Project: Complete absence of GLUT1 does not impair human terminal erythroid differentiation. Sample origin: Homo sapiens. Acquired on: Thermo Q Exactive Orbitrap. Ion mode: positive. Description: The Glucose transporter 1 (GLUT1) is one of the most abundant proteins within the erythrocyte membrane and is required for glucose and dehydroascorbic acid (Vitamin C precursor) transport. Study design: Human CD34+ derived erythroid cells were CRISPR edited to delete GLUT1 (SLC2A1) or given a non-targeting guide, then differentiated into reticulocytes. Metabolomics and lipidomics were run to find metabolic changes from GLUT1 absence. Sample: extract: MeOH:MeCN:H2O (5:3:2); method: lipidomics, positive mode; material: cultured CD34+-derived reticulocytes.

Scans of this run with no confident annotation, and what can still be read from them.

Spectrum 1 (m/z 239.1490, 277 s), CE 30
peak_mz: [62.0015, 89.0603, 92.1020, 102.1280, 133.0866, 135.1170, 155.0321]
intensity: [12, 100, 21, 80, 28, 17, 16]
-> Tentatively pentaethylene glycol, OCCOCCOCCOCCOCCO (C10H22O6, [M+H]+). The spectrum may be mixed.

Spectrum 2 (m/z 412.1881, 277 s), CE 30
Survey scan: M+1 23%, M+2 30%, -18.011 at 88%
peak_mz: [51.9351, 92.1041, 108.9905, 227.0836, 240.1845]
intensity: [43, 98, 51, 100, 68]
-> Tentatively CC(C)(c1ccc(OCC(O)CO)cc1)c1ccc(OCC(O)CCl)cc1 or a related isomer (C21H27ClO5, [M+NH4]+). Much of the strong signal is not assigned to this ion.

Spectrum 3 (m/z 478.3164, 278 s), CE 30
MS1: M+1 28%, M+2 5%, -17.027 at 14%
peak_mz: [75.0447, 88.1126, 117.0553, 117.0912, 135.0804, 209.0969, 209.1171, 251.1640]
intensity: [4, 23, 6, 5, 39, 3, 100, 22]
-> Tentative composition C27H44NO6+. Class: Benzene and substituted derivatives.
Peak formulas, by exact mass: 251.1640 = C15H23O3+ | 209.1171 = C12H17O3+ | 135.0804 = C9H11O+ | 117.0912 = C6H13O2+ | 117.0553 = C5H9O3+

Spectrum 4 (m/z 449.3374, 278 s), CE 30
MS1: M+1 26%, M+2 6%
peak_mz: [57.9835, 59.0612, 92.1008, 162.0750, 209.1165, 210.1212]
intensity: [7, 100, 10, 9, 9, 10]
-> Tentative composition C26H45N2O4+. This scan alone may not settle the call.
Peak formulas, by exact mass: 59.0612 = C2H7N2+

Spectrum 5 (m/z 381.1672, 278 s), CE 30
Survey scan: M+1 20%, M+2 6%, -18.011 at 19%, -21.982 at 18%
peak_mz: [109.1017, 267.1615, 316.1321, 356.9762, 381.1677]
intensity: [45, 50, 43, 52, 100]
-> Tentative composition C21H26NaO5+.

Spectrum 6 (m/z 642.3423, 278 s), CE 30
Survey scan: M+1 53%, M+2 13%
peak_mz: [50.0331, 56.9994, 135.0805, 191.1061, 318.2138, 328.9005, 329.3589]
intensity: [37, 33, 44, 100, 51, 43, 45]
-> Tentative composition C39H48NO7+. This scan alone may not settle the call. Much of the strong signal is not assigned to this ion.

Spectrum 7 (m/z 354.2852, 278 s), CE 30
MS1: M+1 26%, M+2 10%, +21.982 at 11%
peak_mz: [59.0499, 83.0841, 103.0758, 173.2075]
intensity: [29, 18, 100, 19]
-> Tentative composition C17H40NO6+. Class: Organooxygen compounds. This scan alone may not settle the call.
Possible structures for C17H36O6 [M+NH4]+ (probability): CCCCCCOCCOCCOCCOCCOCCOC, p=14% | none of these, p=86%
Peak formulas, by exact mass: 103.0758 = C5H11O2+ | 59.0499 = C3H7O+

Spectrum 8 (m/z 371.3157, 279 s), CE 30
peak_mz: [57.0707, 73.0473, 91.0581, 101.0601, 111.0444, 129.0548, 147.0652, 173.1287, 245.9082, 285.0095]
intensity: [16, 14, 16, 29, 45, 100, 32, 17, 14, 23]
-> [M+H]+ of C22H42O4, probably Di(2-ethylhexyl) adipate, CCCCC(CC)COC(=O)CCCCC(=O)OCC(CC)CCCC. Class: Fatty Acyls. The spectrum may be mixed.
Possible structures for C22H42O4 [M+H]+ (probability): Di(2-ethylhexyl) adipate, CCCCC(CC)COC(=O)CCCCC(=O)OCC(CC)CCCC, p=73% | Dioctyl adipate, CCCCCCCCOC(=O)CCCCC(=O)OCCCCCCCC, p=7% | none of these, p=20%
Peak formulas, by exact mass: 147.0652 = C6H11O4+ | 129.0548 = C6H9O3+ | 111.0444 = C6H7O2+ | 101.0601 = C5H9O2+ | 57.0707 = C4H9+ from *CCCC

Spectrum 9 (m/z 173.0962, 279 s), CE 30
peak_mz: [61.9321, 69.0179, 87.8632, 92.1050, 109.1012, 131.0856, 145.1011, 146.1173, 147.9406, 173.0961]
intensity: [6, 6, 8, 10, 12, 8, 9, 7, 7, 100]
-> Tentative composition C12H13O+. Possibly formed in the source. The spectrum may be mixed.

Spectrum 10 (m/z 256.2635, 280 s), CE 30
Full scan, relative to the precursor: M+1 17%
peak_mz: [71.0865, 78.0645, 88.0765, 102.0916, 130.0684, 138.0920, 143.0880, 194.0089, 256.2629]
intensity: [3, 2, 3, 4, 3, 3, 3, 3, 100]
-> C16H34NO+; most likely C16H33NO as [M+H]+. No structure assigned.

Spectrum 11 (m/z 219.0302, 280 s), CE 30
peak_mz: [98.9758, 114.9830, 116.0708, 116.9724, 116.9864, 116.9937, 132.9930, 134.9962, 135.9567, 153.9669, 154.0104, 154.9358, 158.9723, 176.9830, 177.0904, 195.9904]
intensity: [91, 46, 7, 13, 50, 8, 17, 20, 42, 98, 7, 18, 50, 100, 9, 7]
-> Likely inorganic or metal-containing ion. The spectrum may be mixed.

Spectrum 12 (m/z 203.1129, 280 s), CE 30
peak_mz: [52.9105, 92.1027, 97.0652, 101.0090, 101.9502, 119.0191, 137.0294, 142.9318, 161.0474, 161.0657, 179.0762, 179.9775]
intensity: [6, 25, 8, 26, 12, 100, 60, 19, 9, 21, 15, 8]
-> Reads as magnesium adduct ion (MgC8H19O4+). The spectrum may be mixed.

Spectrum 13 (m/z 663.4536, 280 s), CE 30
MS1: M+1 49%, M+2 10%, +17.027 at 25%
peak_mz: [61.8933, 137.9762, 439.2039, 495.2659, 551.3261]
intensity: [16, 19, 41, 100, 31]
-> Tentatively Tris(2,4-di-tert-butylphenyl)phosphate, CC(C)(C)c1ccc(OP(=O)(Oc2ccc(C(C)(C)C)cc2C(C)(C)C)Oc2ccc(C(C)(C)C)cc2C(C)(C)C)c(C(C)(C)C)c1 (C42H63O4P, [M+H]+). Class: Organic phosphoric acids and derivatives.
Possible structures for C42H63O4P [M+H]+ (probability): Tris(2,4-di-tert-butylphenyl)phosphate, CC(C)(C)c1ccc(OP(=O)(Oc2ccc(C(C)(C)C)cc2C(C)(C)C)Oc2ccc(C(C)(C)C)cc2C(C)(C)C)c(C(C)(C)C)c1, p=51% | none of these, p=49%
Peak formulas, by exact mass: 495.2659 = C30H40O4P+ | 439.2039 = C26H32O4P+

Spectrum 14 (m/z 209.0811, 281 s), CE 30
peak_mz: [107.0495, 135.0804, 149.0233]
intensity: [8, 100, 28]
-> C11H13O4+; most likely C11H12O4 as [M+H]+. No structure assigned. The spectrum may be mixed.
Peak formulas, by exact mass: 149.0233 = C8H5O3+ | 135.0804 = C9H11O+ | 107.0495 = C7H7O+

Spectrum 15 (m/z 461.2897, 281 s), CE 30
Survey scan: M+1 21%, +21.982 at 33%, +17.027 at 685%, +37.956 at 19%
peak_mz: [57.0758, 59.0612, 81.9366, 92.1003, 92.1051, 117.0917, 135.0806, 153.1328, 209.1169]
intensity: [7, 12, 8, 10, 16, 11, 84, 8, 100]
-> Tentatively CC(C)OCC(O)COc1ccc(C(C)(C)c2ccc(OCC(O)COC(C)C)cc2)cc1 (C27H40O6, [M+H]+). Class: Benzene and substituted derivatives.
Possible structures for C27H40O6 [M+H]+ (probability): CC(C)OCC(O)COc1ccc(C(C)(C)c2ccc(OCC(O)COC(C)C)cc2)cc1, p=57% | none of these, p=43%
Peak formulas, by exact mass: 209.1169 = C12H17O3+ | 135.0806 = C9H11O+ | 117.0917 = C6H13O2+

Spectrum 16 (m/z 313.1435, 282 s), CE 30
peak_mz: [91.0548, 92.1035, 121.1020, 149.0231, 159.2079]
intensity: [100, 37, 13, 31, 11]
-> [M+H]+ of C19H20O4; probably Benzyl butyl phthalate, CCCCOC(=O)c1ccccc1C(=O)OCc1ccccc1 or a near isomer. Class: Benzene and substituted derivatives. The spectrum may be mixed.
Possible structures for C19H20O4 [M+H]+ (probability): Benzyl butyl phthalate, CCCCOC(=O)c1ccccc1C(=O)OCc1ccccc1, p=72% | none of these, p=28%
Peak formulas, by exact mass: 149.0231 = C8H5O3+ | 121.1020 = C9H13+ | 91.0548 = C7H7+

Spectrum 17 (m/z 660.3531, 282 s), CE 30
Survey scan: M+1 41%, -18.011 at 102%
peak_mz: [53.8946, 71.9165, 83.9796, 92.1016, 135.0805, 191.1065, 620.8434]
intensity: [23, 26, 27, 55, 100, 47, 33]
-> Tentative composition C39H50NO8+. Another ion of the same compound would help confirm this. Much of the strong signal is not assigned to this ion.

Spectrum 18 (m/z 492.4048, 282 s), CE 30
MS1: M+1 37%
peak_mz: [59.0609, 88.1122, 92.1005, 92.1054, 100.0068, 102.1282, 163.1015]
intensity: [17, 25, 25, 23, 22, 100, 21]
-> Tentative composition C30H54NO4+.
Possible structures for C30H50O4 [M+NH4]+ (probability): eichlerianic acid, C=C(C)C1CCC2(C)C(CCC3C(C4(C)CCC(C(C)(C)O)O4)CCC32C)C1(C)CCC(=O)O, p=12% | none of these, p=88%
Peak formulas, by exact mass: 102.1282 = C6H16N+ | 88.1122 = C5H14N+

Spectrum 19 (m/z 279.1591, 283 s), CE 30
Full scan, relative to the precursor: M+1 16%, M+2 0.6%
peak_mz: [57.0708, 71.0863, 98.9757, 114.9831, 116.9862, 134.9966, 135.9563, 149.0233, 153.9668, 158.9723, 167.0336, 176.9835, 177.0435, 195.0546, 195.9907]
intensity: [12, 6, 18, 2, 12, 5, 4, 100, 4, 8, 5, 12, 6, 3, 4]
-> Tentatively MEHP, CCCCC(CC)COC(=O)c1ccccc1C(=O)O (C16H22O4, [M+H]+). Class: Benzene and substituted derivatives.
Possible structures for C16H22O4 [M+H]+ (probability): MEHP, CCCCC(CC)COC(=O)c1ccccc1C(=O)O, p=55% | Dibutyl phthalate, CCCCOC(=O)c1ccccc1C(=O)OCCCC, p=8% | Octyl hydrogen phthalate, CCCCCCCCOC(=O)c1ccccc1C(=O)O, p=6% | Diisobutyl phthalate, CC(C)COC(=O)c1ccccc1C(=O)OCC(C)C, p=4% | none of these, p=27%
Peak formulas, by exact mass: 167.0336 = C8H7O4+ | 149.0233 = C8H5O3+ | 71.0863 = C5H11+ | 57.0708 = C4H9+
